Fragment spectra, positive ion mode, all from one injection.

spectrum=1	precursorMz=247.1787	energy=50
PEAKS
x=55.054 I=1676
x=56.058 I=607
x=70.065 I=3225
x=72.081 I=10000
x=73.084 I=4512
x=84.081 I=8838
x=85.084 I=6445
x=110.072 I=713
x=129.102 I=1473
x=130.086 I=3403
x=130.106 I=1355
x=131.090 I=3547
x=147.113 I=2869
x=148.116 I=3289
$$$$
Fragments with one fitting formula: 130.086 C6H12NO2+, 84.081 C5H10N+, 72.081 C4H10N+. Possible markers: 84.081 (lysine or pipecolate immonium). The spectrum may be mixed. tR 12.6 min.

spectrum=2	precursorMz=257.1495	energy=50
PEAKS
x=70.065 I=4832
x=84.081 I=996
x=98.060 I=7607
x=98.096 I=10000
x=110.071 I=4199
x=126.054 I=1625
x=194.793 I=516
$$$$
C12H21N2O4+; most likely C12H20N2O4 as [M+H]+. No structure assigned. Class: Carboxylic acids and derivatives. Confidence 0.75. tR 12.6 min.
Possible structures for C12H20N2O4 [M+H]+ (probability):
- CCC(C)C(NC(=O)CN1CCCC1=O)C(=O)O: 10%
- CC(C)CC(NC(=O)C1CCCN1C=O)C(=O)O (in silico): 6%
- CCC(C)C(NC(=O)C1CCCN1C=O)C(=O)O (in silico): 5%
- CC(C)CC(NC(=O)CN1CCCC1=O)C(=O)O: 3%
- none of these: 76%

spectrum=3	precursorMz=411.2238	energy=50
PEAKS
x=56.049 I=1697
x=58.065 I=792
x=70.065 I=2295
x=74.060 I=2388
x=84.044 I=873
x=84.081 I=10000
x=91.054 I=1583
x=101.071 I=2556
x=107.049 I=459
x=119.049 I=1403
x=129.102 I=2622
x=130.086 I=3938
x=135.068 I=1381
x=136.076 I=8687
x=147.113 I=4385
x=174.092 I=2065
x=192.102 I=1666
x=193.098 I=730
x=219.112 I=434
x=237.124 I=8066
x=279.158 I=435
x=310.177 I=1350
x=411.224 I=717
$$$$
[M+H]+ of C19H30N4O6; probably Thr-Tyr-Lys, CC(O)C(N)C(=O)NC(Cc1ccc(O)cc1)C(=O)NC(CCCCN)C(=O)O or a near isomer. Confidence 0.74. tR 12.6 min.
Possible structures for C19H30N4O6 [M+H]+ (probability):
- Thr-Tyr-Lys, CC(O)C(N)C(=O)NC(Cc1ccc(O)cc1)C(=O)NC(CCCCN)C(=O)O: 74%
- none of these: 26%

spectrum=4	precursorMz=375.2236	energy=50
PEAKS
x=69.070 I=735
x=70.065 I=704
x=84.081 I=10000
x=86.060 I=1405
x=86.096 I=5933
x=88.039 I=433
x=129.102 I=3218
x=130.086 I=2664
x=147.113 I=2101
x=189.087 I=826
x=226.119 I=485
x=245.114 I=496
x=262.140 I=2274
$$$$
C16H31N4O6+; most likely C16H30N4O6 as [M+H]+. No structure assigned. Confidence 0.98. tR 12.6 min.
Possible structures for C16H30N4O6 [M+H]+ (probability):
- isoleucylaspartyllysine, CCC(C)C(N)C(=O)NC(CC(=O)O)C(=O)NC(CCCCN)C(=O)O: 24%
- leucylaspartyllysine, CC(C)CC(N)C(=O)NC(CC(=O)O)C(=O)NC(CCCCN)C(=O)O: 7%
- none of these: 69%

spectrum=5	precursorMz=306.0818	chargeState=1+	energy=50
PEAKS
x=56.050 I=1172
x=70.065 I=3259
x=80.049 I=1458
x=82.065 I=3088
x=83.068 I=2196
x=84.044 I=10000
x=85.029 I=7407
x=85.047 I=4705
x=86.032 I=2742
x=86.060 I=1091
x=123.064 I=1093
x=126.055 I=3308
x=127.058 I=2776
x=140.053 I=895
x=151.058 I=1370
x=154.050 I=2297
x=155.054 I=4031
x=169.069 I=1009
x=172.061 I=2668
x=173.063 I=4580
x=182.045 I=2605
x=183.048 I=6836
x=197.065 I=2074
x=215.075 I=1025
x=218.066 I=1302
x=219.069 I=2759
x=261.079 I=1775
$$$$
Tentative composition C11H16NO9+. Confidence 0.64. tR 12.6 min.

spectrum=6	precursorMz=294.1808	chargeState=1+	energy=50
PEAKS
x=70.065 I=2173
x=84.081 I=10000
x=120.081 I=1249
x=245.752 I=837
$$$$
C15H24N3O3+; most likely C15H23N3O3 as [M+H]+. No structure assigned. Confidence 0.85. tR 12.6 min.

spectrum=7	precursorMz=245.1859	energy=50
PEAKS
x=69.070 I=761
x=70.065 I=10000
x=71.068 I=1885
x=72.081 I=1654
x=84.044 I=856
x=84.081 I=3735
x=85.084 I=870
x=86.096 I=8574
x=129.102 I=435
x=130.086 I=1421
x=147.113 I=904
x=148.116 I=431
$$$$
Composition C12H25N2O3+; not identified further. A better scan would help confirm this. Confidence 0.98. tR 12.6 min.
Possible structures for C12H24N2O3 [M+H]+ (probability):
- 6-amino-2-(hexanoylamino)hexanoic acid, CCCCCC(=O)NC(CCCCN)C(=O)O: 10%
- Ornithine-C7:0, CCCCCCC(=O)NC(CCCN)C(=O)O: 4%
- none of these: 86%

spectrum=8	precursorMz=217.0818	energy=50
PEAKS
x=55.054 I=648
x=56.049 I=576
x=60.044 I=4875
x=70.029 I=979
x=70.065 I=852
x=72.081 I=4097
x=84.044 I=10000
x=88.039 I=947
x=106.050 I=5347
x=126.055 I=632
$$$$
[M+H]+ of C8H12N2O5; a weak lead is O=C1CCC(C(=O)NC(CO)C(=O)O)N1 or something close to it. Confidence 0.51. tR 12.6 min.
Possible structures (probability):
- O=C1CCC(C(=O)NC(CO)C(=O)O)N1 as [M+H]+: 46%
- H-glu-ser-oh, NC(CCC(=O)O)C(=O)NC(CO)C(=O)O as [M+H-H2O]+: 9%
- none of these: 45%

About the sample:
Species: Escherichia coli
Acquired on: Thermo Orbitrap Exploris 240
This injection: dose: 4x MIC; material: culture supernatant; strain: clinical isolate; time: 2 h
Title: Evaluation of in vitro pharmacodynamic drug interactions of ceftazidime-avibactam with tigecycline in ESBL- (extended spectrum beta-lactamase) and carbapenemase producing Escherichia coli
